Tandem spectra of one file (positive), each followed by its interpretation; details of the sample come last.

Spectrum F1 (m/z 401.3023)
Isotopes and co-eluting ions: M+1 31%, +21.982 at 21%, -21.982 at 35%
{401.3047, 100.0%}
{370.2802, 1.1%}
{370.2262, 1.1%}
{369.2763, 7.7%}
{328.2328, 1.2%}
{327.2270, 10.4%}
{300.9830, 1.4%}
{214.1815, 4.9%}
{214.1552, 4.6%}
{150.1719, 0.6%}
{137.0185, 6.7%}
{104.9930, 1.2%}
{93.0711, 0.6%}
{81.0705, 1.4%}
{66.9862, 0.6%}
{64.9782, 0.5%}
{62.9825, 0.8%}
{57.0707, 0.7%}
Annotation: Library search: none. No formula scored well. Precursor loses CH4O to 369.2763. Small ions: 81.0705 C6H9+. RT 605 s. CE 40.

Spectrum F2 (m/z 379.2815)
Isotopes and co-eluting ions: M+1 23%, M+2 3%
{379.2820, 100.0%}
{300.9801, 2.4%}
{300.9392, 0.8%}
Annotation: Best ion formula, uncertain: C21H40NaO4+. Another ion of the same compound would help confirm this. RT 605 s. CE 40.

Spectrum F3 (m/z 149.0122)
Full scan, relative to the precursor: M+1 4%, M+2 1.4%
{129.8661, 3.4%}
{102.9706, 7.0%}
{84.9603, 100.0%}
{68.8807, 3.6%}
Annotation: Reads as inorganic or metal-containing ion. Confidence 0.65. RT 605 s. CE 40.

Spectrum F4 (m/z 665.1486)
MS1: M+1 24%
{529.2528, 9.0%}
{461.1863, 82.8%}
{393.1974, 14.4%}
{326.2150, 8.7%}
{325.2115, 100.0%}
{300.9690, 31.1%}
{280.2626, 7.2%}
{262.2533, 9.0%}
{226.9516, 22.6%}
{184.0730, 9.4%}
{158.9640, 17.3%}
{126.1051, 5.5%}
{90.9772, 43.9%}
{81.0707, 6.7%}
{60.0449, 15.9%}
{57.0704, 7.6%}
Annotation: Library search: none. No formula scored well. Small ions: 81.0707 C6H9+, 60.0449 C2H6NO+, 57.0704 C4H9+. RT 605 s. CE 40.

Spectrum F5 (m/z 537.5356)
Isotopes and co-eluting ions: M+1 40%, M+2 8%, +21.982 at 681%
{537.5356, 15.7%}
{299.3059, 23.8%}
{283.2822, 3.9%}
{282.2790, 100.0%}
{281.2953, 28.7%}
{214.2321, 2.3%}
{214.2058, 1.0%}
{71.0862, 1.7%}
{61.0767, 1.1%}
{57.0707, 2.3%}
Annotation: [M+H]+ of C34H68N2O2; a weak lead is N-[2-(hexadecanoylamino)ethyl]hexadecanamide, CCCCCCCCCCCCCCCC(=O)NCCNC(=O)CCCCCCCCCCCCCCC or something close to it. Confidence 0.68. RT 606 s. CE 40.
Annotated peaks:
  281.2953 = C18H37N2+
  282.2790 = C18H36NO+
  299.3059 = C18H39N2O+
  537.5356 = precursor
Structure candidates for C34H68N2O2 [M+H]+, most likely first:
  N-[2-(hexadecanoylamino)ethyl]hexadecanamide, CCCCCCCCCCCCCCCC(=O)NCCNC(=O)CCCCCCCCCCCCCCC (0.68)
  something else (0.32)

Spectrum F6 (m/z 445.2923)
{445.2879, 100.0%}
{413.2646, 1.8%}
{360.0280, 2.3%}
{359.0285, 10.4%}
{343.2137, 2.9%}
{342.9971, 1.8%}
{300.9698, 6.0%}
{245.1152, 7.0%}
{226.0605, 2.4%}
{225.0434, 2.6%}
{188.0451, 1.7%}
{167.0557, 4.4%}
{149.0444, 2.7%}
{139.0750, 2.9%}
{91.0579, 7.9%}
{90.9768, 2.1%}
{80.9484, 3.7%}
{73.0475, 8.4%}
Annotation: Reads as siloxane background ion. Confidence 0.95. The spectrum may be mixed. RT 606 s. CE 40.

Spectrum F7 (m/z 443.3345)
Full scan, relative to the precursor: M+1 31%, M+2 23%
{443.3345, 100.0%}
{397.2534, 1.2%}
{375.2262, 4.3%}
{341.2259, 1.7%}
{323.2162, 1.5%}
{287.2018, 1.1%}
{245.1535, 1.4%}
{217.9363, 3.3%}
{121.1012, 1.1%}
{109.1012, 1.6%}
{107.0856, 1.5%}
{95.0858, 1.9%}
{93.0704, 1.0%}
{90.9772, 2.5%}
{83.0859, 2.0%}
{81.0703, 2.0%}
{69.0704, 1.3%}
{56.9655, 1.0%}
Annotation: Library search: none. No formula scored well. Small ions: 121.1012 C9H13+, 109.1012 C8H13+, 107.0856 C8H11+, 95.0858 C7H11+, 93.0704 C7H9+, 83.0859 C6H11+, 81.0703 C6H9+, 69.0704 C5H9+. RT 606 s. CE 40.

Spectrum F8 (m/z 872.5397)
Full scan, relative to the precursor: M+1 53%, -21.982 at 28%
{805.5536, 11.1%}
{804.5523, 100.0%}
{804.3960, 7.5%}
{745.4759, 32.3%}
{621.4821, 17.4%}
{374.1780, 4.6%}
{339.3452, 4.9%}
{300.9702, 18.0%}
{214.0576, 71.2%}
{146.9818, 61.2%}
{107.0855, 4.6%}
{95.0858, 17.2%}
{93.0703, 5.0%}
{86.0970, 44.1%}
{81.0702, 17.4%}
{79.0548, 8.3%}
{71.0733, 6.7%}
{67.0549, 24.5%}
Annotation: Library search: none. No formula scored well. Small ions: 95.0858 C7H11+, 93.0703 C7H9+, 86.0970 C5H12N+, 81.0702 C6H9+, 79.0548 C6H7+, 67.0549 C5H7+. Possible markers: 86.0970 (leucine or isoleucine immonium). RT 606 s. CE 40.

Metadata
Organism: Triticum aestivum
Mass spectrometer: Thermo Q Exactive HF-X Orbitrap
Material: grain
Method: positive polarity, C18
Extract: 80% methanol
Strain: Zhoumai 22
Sample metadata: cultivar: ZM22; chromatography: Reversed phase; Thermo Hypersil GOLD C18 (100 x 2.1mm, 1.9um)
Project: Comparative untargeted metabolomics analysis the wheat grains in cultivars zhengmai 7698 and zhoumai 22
